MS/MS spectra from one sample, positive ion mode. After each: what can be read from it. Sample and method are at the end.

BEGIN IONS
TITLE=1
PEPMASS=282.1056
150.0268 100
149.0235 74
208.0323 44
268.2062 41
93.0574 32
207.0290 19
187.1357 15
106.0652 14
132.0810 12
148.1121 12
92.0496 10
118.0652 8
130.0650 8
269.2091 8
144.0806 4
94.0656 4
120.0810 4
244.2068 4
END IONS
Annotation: By mass alone: 130.0650 C9H8N+, 118.0652 C8H8N+, 92.0496 C6H6N+. No formula scored well. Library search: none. tR 509 s.

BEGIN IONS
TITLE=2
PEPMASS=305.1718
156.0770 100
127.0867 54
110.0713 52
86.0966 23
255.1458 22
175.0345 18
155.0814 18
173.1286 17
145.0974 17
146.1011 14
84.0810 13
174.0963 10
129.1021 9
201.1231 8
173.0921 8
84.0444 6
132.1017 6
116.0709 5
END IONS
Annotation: Precursor loses C5H8O4 to 173.1286. By mass alone: 173.1286 C8H17N2O2+, 173.0921 C7H13N2O3+, 156.0770 C6H10N3O2+, 155.0814 C7H11N2O2+, 145.0974 C6H13N2O2+, 132.1017 C6H14NO2+, 129.1021 C6H13N2O+, 127.0867 C6H11N2O+, 110.0713 C5H8N3+, 86.0966 C5H12N+, 84.0810 C5H10N+, 84.0444 C4H6NO+. No formula scored well. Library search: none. tR 154 s.

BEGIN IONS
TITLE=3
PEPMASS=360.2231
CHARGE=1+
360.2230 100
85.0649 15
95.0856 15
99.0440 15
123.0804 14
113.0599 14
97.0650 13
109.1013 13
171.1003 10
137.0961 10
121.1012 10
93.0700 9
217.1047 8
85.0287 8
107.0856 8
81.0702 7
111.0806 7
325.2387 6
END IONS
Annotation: By mass alone: 137.0961 C9H13O+, 123.0804 C8H11O+, 121.1012 C9H13+, 113.0599 C6H9O2+, 111.0806 C7H11O+, 109.1013 C8H13+, 107.0856 C8H11+, 99.0440 C5H7O2+, 97.0650 C6H9O+, 95.0856 C7H11+, 93.0700 C7H9+, 85.0649 C5H9O+, 85.0287 C4H5O2+, 81.0702 C6H9+. No formula scored well. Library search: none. tR 590 s.

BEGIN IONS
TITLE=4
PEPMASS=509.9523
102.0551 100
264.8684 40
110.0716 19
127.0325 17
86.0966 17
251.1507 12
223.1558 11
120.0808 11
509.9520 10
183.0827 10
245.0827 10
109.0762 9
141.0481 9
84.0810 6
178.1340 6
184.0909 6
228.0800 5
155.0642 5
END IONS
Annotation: By mass alone: 120.0808 C8H10N+, 110.0716 C5H8N3+, 109.0762 C6H9N2+, 102.0551 C4H8NO2+, 86.0966 C5H12N+, 84.0810 C5H10N+. No formula scored well. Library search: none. tR 221 s.

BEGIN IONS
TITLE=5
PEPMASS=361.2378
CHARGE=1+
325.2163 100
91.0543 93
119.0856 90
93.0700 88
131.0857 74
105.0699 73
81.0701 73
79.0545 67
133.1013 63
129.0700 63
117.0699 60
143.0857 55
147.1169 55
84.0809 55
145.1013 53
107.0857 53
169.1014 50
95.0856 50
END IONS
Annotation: Precursor loses 2 H2O to 325.2163. By mass alone: 169.1014 C13H13+, 147.1169 C11H15+, 145.1013 C11H13+, 143.0857 C11H11+, 133.1013 C10H13+, 131.0857 C10H11+, 129.0700 C10H9+, 119.0856 C9H11+, 117.0699 C9H9+, 107.0857 C8H11+, 105.0699 C8H9+, 95.0856 C7H11+, 93.0700 C7H9+, 91.0543 C7H7+, 84.0809 C5H10N+, 81.0701 C6H9+, 79.0545 C6H7+. No formula scored well. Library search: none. tR 513 s.

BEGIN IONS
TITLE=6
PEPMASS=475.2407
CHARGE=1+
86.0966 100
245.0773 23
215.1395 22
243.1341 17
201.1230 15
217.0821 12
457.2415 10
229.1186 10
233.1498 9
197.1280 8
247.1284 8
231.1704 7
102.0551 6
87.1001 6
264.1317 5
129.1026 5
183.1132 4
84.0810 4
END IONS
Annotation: By mass alone: 129.1026 C6H13N2O+, 102.0551 C4H8NO2+, 86.0966 C5H12N+. Ranked ion formulas (unconfirmed): C20H35N4O9+, score 0.09. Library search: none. tR 220 s.

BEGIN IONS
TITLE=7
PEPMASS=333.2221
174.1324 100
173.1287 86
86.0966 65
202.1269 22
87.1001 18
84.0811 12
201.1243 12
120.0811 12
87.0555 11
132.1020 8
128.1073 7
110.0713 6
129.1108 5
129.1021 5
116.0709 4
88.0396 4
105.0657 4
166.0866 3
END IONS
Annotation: Ion formula probably C15H30N3O5+. What was isolated is the M+1 isotope of that ion. (p = 0.65). tR 244 s.

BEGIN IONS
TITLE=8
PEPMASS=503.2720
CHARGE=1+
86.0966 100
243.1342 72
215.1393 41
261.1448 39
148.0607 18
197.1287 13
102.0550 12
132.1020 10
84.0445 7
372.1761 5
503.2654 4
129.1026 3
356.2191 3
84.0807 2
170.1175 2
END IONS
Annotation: Tentatively CC(C)CC(N)C(=O)NC(CCC(=O)O)C(=O)NC(CCC(=O)O)C(=O)NC(CC(C)C)C(=O)O or a related isomer (C22H38N4O9, [M+H]+). Likely class: Polypeptides. (p = 0.52). tR 231 s.
Candidates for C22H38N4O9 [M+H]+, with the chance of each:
- CC(C)CC(N)C(=O)NC(CCC(=O)O)C(=O)NC(CCC(=O)O)C(=O)NC(CC(C)C)C(=O)O, p=0.34
- not listed, p=0.66
Peak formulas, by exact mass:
- 372.1761 = C16H26N3O7+
- 261.1448 = C11H21N2O5+
- 243.1342 = C11H19N2O4+
- 215.1393 = C10H19N2O3+
- 197.1287 = C10H17N2O2+
- 148.0607 = C5H10NO4+
- 132.1020 = C6H14NO2+
- 102.0550 = C4H8NO2+
- 86.0966 = C5H12N+
- 84.0445 = C4H6NO+

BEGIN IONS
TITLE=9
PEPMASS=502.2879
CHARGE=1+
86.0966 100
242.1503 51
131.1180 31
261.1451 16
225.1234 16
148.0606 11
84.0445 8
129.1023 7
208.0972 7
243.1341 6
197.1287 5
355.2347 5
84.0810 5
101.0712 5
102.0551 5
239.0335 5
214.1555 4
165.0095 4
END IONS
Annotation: Ion formula probably C22H40N5O8+. (p = 0.62). tR 224 s.
Peak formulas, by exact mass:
- 355.2347 = C17H31N4O4+
- 261.1451 = C11H21N2O5+
- 243.1341 = C11H19N2O4+
- 242.1503 = C11H20N3O3+
- 225.1234 = C11H17N2O3+
- 214.1555 = C10H20N3O2+
- 208.0972 = C11H14NO3+
- 197.1287 = C10H17N2O2+
- 148.0606 = C5H10NO4+
- 131.1180 = C6H15N2O+
- 129.1023 = C6H13N2O+
- 102.0551 = C4H8NO2+
- 101.0712 = C4H9N2O+
- 86.0966 = C5H12N+
- 84.0810 = C5H10N+
- 84.0445 = C4H6NO+

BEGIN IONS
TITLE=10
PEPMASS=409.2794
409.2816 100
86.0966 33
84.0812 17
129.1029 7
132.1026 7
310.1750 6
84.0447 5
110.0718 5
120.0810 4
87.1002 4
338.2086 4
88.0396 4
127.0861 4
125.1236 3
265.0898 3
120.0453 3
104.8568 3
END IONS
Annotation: By mass alone: 120.0810 C8H10N+, 110.0718 C5H8N3+, 88.0396 C3H6NO2+, 86.0966 C5H12N+, 84.0812 C5H10N+, 84.0447 C4H6NO+. No formula scored well. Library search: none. tR 230 s.

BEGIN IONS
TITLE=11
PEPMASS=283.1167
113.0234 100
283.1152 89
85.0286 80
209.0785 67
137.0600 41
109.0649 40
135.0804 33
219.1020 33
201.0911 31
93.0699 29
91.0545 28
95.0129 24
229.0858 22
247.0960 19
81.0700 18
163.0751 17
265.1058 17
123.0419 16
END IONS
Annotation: Precursor loses H2O to 265.1058, 2 H2O to 247.0960, 3 H2O to 229.0858. By mass alone: 137.0600 C8H9O2+, 135.0804 C9H11O+, 113.0234 C5H5O3+, 109.0649 C7H9O+, 95.0129 C5H3O2+, 93.0699 C7H9+, 91.0545 C7H7+, 85.0286 C4H5O2+, 81.0700 C6H9+. No formula scored well. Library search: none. tR 324 s.

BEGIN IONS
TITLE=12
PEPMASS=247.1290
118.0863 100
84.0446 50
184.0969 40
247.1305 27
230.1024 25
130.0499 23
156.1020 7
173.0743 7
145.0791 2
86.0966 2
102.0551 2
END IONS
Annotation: Likely gamma-glutamylvaline, CC(C)C(NC(=O)CCC(N)C(=O)O)C(=O)O (C10H18N2O5, [M+H]+). Likely class: Carboxylic acids and derivatives. (p = 0.72). tR 72 s.
Candidates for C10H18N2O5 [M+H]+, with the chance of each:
- gamma-glutamylvaline, CC(C)C(NC(=O)CCC(N)C(=O)O)C(=O)O, p=0.72
- 2-amino-5-[[(1S)-1-carboxybutyl]amino]-5-oxopentanoic acid, CCCC(NC(=O)CCC(N)C(=O)O)C(=O)O, p=0.08
- not listed, p=0.20
Peak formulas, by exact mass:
- 247.1305 = C10H19N2O5+ (precursor)
- 230.1024 = C10H16NO5+ (NH3 lost)
- 184.0969 = C9H14NO3+ (CH5NO2 lost)
- 156.1020 = C8H14NO2+ (C2H5NO3 lost)
- 130.0499 = C5H8NO3+ from *C(=O)CCC(N)C(=O)O
- 118.0863 = C5H12NO2+ from *NC(C(=O)O)C(C)C
- 84.0446 = C4H6NO+

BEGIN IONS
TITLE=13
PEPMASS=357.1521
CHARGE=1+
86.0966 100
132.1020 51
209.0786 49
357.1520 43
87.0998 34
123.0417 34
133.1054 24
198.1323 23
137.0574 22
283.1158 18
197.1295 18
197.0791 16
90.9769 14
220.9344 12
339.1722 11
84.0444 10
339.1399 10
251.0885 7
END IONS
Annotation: By mass alone: 132.1020 C6H14NO2+, 86.0966 C5H12N+, 84.0444 C4H6NO+. No formula scored well. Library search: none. tR 321 s.

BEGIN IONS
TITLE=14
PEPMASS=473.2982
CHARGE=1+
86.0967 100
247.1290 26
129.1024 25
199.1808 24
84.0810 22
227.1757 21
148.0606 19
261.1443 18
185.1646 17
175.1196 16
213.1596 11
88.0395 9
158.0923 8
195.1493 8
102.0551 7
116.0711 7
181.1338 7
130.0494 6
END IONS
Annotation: Likely formula C22H40N4O7 ([M+H]+, ion C22H41N4O7+). This scan alone may not settle the call. (p = 0.89). tR 230 s.
Peak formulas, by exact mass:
- 261.1443 = C11H21N2O5+
- 247.1290 = C10H19N2O5+
- 227.1757 = C12H23N2O2+
- 213.1596 = C11H21N2O2+
- 199.1808 = C11H23N2O+
- 195.1493 = C11H19N2O+
- 185.1646 = C10H21N2O+
- 181.1338 = C10H17N2O+
- 175.1196 = C6H15N4O2+
- 158.0923 = C6H12N3O2+
- 148.0606 = C5H10NO4+
- 130.0494 = C5H8NO3+
- 129.1024 = C6H13N2O+
- 116.0711 = C5H10NO2+
- 102.0551 = C4H8NO2+
- 88.0395 = C3H6NO2+
- 86.0967 = C5H12N+
- 84.0810 = C5H10N+

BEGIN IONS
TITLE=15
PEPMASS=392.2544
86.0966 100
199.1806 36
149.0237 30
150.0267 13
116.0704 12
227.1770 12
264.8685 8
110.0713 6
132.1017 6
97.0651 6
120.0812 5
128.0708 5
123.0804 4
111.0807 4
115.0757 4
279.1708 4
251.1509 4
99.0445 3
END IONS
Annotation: Tentatively Leu-Leu-Phe, CC(C)CC(N)C(=O)NC(CC(C)C)C(=O)NC(Cc1ccccc1)C(=O)O or a related isomer (C21H33N3O4, [M+H]+). Likely class: Polypeptides. (p = 0.52). tR 312 s.
Candidates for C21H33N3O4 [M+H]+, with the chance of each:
- Leu-Leu-Phe, CC(C)CC(N)C(=O)NC(CC(C)C)C(=O)NC(Cc1ccccc1)C(=O)O, p=0.21
- Ile-Leu-Phe, CCC(C)C(N)C(=O)NC(CC(C)C)C(=O)NC(Cc1ccccc1)C(=O)O, p=0.05
- Leu-Ile-Phe, CCC(C)C(NC(=O)C(N)CC(C)C)C(=O)NC(Cc1ccccc1)C(=O)O, p=0.05
- Ile-Ile-Phe, CCC(C)C(N)C(=O)NC(C(=O)NC(Cc1ccccc1)C(=O)O)C(C)CC, p=0.04
- not listed, p=0.65
Peak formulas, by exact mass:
- 199.1806 = C11H23N2O+
- 149.0237 = C8H5O3+
- 132.1017 = C6H14NO2+
- 128.0708 = C6H10NO2+
- 123.0804 = C8H11O+
- 120.0812 = C8H10N+
- 116.0704 = C5H10NO2+
- 110.0713 = C5H8N3+
- 97.0651 = C6H9O+
- 86.0966 = C5H12N+

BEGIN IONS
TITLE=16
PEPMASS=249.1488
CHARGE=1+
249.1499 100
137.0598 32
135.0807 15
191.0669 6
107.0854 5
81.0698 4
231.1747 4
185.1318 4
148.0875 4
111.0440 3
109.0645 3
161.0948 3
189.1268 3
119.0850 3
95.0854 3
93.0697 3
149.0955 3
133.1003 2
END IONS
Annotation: Likely formula C15H20O3 ([M+H]+, ion C15H21O3+). Likely class: Prenol lipids. (p = 0.73). tR 546 s.
Peak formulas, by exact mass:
- 249.1499 = C15H21O3+ (precursor)
- 189.1268 = C13H17O+ (C2H4O2 lost)
- 185.1318 = C14H17+ (CH2O2 + H2O lost)
- 149.0955 = C10H13O+
- 148.0875 = C10H12O+•
- 137.0598 = C8H9O2+
- 135.0807 = C9H11O+
- 119.0850 = C9H11+
- 111.0440 = C6H7O2+
- 109.0645 = C7H9O+
- 107.0854 = C8H11+
- 95.0854 = C7H11+
- 93.0697 = C7H9+
- 81.0698 = C6H9+

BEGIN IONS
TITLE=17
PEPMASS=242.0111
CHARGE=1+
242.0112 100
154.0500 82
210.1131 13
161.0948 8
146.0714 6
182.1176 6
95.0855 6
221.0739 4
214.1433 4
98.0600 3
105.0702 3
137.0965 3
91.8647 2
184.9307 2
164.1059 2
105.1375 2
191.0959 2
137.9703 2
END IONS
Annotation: By mass alone: 154.0500 C7H8NO3+. No formula scored well. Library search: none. tR 333 s.

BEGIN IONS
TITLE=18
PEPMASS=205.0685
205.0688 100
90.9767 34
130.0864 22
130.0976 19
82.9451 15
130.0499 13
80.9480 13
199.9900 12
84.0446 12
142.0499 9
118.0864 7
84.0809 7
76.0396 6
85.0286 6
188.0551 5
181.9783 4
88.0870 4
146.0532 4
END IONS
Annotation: By mass alone: 130.0499 C5H8NO3+, 84.0809 C5H10N+, 84.0446 C4H6NO+, 76.0396 C2H6NO2+. No formula scored well. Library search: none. tR 39 s.

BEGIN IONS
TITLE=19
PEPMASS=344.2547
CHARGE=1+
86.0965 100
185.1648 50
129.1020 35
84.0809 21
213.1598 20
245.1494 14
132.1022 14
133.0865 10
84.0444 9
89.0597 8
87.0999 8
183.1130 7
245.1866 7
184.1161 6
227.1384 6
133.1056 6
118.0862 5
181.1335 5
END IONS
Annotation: Likely formula C17H33N3O4 ([M+H]+, ion C17H34N3O4+). (p = 0.83). tR 273 s.
Candidates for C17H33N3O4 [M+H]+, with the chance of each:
- Ile-Val-Leu, CCC(C)C(N)C(=O)NC(C(=O)NC(CC(C)C)C(=O)O)C(C)C, p=0.05
- Leu-Val-Ile, CCC(C)C(NC(=O)C(NC(=O)C(N)CC(C)C)C(C)C)C(=O)O, p=0.05
- Val-Ile-Leu, CCC(C)C(NC(=O)C(N)C(C)C)C(=O)NC(CC(C)C)C(=O)O, p=0.04
- Val-Ile-Ile, CCC(C)C(NC(=O)C(NC(=O)C(N)C(C)C)C(C)CC)C(=O)O, p=0.04
- Ile-Val-Ile, CCC(C)C(N)C(=O)NC(C(=O)NC(C(=O)O)C(C)CC)C(C)C, p=0.03
- not listed, p=0.79
Peak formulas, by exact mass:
- 245.1866 = C12H25N2O3+ (C5H9NO lost)
- 245.1494 = C11H21N2O4+ (C6H13N lost)
- 227.1384 = C11H19N2O3+
- 213.1598 = C11H21N2O2+
- 185.1648 = C10H21N2O+
- 183.1130 = C9H15N2O2+
- 181.1335 = C10H17N2O+
- 132.1022 = C6H14NO2+
- 129.1020 = C6H13N2O+
- 118.0862 = C5H12NO2+
- 86.0965 = C5H12N+
- 84.0809 = C5H10N+
- 84.0444 = C4H6NO+

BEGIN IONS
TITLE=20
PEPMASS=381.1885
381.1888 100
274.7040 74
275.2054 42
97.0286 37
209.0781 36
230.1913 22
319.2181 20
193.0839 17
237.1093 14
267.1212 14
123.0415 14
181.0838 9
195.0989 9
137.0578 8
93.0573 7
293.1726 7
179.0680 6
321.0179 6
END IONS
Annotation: Ion formula probably C18H30NaO7+. (p = 0.51). tR 367 s.
Peak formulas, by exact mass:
- 381.1888 = C18H30NaO7+ (precursor)
- 293.1726 = C15H26NaO4+ (C3H4O3 lost)
- 267.1212 = C12H20NaO5+
- 237.1093 = C11H18NaO4+
- 209.0781 = C9H14NaO4+
- 195.0989 = C9H16NaO3+
- 193.0839 = C9H14NaO3+
- 181.0838 = C8H14NaO3+
- 179.0680 = C8H12NaO3+
- 137.0578 = C6H10NaO2+
- 123.0415 = C5H8NaO2+
- 97.0286 = C5H5O2+

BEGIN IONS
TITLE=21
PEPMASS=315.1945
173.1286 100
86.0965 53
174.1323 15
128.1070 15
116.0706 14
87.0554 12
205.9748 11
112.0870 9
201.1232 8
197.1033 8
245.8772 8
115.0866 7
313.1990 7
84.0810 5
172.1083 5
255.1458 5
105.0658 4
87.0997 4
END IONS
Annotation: By mass alone: 128.1070 C7H14NO+, 115.0866 C5H11N2O+, 112.0870 C5H10N3+, 87.0554 C3H7N2O+, 86.0965 C5H12N+, 84.0810 C5H10N+. No formula scored well. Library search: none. tR 171 s.

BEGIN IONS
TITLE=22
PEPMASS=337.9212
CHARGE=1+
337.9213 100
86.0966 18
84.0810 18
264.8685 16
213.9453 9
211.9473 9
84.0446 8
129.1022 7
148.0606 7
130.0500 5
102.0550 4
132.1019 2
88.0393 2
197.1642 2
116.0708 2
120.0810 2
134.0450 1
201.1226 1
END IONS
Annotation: By mass alone: 132.1019 C6H14NO2+, 130.0500 C5H8NO3+, 129.1022 C6H13N2O+, 120.0810 C8H10N+, 116.0708 C5H10NO2+, 102.0550 C4H8NO2+, 88.0393 C3H6NO2+, 86.0966 C5H12N+, 84.0810 C5H10N+, 84.0446 C4H6NO+. No formula scored well. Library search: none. tR 200 s.

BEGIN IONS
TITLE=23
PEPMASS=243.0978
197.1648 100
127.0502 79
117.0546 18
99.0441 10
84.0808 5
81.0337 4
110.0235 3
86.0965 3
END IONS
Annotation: Ion formula C10H15N2O5+; adduct and structure open. tR 92 s.

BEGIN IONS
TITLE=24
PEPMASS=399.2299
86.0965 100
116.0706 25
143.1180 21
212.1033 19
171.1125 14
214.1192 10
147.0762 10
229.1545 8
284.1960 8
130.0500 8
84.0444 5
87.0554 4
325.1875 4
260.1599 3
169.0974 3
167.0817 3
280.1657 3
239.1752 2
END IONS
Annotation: By mass alone: 171.1125 C8H15N2O2+, 147.0762 C5H11N2O3+, 143.1180 C7H15N2O+, 130.0500 C5H8NO3+, 116.0706 C5H10NO2+, 86.0965 C5H12N+. No formula scored well. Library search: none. tR 279 s.

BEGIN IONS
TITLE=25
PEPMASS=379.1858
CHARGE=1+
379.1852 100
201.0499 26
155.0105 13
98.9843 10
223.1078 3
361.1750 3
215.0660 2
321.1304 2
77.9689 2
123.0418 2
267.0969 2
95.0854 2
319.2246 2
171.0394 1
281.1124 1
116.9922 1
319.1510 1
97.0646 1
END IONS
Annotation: By mass alone: 95.0854 C7H11+. No formula scored well. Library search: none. tR 585 s.

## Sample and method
Source given for the study: Coral
Mass spectrometer: Q Exactive
Study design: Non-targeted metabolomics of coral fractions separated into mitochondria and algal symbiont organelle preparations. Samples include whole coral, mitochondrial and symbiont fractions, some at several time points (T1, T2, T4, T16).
Data set: Coral Organelles
